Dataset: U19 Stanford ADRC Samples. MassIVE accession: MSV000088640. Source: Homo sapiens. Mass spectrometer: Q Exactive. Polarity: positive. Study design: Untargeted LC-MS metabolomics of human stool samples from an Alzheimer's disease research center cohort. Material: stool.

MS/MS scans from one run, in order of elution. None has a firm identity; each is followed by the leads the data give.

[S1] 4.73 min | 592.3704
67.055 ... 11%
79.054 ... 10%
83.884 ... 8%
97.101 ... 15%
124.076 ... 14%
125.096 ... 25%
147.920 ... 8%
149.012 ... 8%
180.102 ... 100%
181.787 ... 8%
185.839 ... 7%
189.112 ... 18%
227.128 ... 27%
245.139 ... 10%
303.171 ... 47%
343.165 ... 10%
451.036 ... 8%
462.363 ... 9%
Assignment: Small ions: 125.096 C8H13O+, 124.076 C7H10NO+, 97.101 C7H13+, 79.054 C6H7+, 67.055 C5H7+.

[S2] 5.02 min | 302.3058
57.070 ... 3% C4H9+
71.086 ... 3% C5H11+
80.948 ... 4%
81.070 ... 4% C6H9+
85.101 ... 4% C6H13+
88.076 ... 7% C4H10NO+
90.977 ... 26%
91.890 ... 4%
91.892 ... 4%
95.086 ... 2% C7H11+
99.081 ... 4% C6H11O+
106.086 ... 6% C4H12NO2+ (C14H28 lost)
109.101 ... 4% C8H13+ (C10H27NO2 lost)
113.153 ... 2%
121.102 ... 3% C9H13+ (C9H27NO2 lost)
125.097 ... 4% C8H13O+ (C10H27NO lost)
199.997 ... 3%
209.119 ... 3%
237.083 ... 3%
267.122 ... 3%
284.296 ... 4% C18H38NO+ (H2O lost)
302.306 ... 100% precursor
Assignment: The ion is C18H40NO2+. Confidence 0.92.
Structure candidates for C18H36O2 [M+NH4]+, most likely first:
- stearic acid, CCCCCCCCCCCCCCCCCC(=O)O (0.29)
- something else (0.71)

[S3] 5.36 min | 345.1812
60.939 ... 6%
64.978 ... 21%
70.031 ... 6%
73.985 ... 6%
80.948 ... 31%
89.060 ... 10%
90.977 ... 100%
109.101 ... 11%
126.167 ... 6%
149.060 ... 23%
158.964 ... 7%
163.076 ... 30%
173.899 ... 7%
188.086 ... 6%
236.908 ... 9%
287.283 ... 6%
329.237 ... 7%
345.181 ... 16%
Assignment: Best ion formula, uncertain: C15H31NaO5P+. This ion alone may not settle the call. Some main peaks are unassigned, so the spectrum may be mixed.
